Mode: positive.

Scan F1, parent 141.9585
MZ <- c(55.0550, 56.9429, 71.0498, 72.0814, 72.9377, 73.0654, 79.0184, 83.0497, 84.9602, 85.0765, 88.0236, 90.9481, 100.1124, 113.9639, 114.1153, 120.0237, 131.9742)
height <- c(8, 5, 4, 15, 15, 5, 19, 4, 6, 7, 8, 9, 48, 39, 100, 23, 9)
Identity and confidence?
Reads as iron adduct ion (FeC3H4NO2+). Observed at 193 s.

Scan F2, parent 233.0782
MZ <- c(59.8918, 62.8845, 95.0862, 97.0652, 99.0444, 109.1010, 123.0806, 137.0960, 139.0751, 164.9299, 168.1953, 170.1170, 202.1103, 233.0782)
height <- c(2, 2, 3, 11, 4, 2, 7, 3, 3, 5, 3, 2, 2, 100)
label <- c(NA, NA, "C7H11+ (loss of C4H3NaO4)", "C6H9O+ (loss of C5H5NaO3)", "C5H7O2+ (loss of C6H7NaO2)", "C8H13+ (loss of C3HNaO4)", "C8H11O+ (loss of C3H3NaO3)", "C9H13O+ (loss of C2HNaO3)", "C8H11O2+ (loss of C3H3NaO2)", NA, NA, NA, NA, "C11H14NaO4+ (precursor)")
What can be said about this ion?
C11H14NaO4+; most likely C11H14O4 as [M+Na]+. No structure assigned. A better scan would help confirm this. Observed at 194 s.

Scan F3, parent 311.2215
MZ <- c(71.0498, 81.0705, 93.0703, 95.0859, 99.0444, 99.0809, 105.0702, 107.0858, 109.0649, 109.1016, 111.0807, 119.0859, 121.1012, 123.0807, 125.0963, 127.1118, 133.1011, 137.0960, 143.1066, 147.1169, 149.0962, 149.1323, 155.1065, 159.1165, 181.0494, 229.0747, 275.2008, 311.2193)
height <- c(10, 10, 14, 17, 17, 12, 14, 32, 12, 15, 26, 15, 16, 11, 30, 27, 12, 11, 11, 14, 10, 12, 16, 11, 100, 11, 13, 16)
label <- c("C4H7O+", "C6H9+", "C7H9+", "C7H11+", "C5H7O2+", "C6H11O+", "C8H9+", "C8H11+", "C7H9O+", "C8H13+", "C7H11O+", "C9H11+ (loss of C9H20O4)", "C9H13+ (loss of C9H18O4)", "C8H11O+ (loss of C10H20O3)", "C8H13O+ (loss of C10H18O3)", "C8H15O+ (loss of C10H16O3)", "C10H13+ (loss of C8H18O4)", "C9H13O+ (loss of C9H18O3)", "C8H15O2+ (loss of C10H16O2)", "C11H15+ (loss of C7H16O4)", "C10H13O+ (loss of C8H18O3)", "C11H17+ (loss of C7H14O4)", "C9H15O2+ (loss of C9H16O2)", "C12H15+ (loss of C6H16O4)", NA, NA, "C18H27O2+ (loss of 2 H2O)", "C18H31O4+ (precursor)")
What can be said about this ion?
Composition C18H31O4+; not identified further. Observed at 193 s.

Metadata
Sample origin: Homo sapiens
Acquired on: Q Exactive
Study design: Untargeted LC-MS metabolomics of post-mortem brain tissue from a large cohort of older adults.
This injection: material: brain tissue
Project: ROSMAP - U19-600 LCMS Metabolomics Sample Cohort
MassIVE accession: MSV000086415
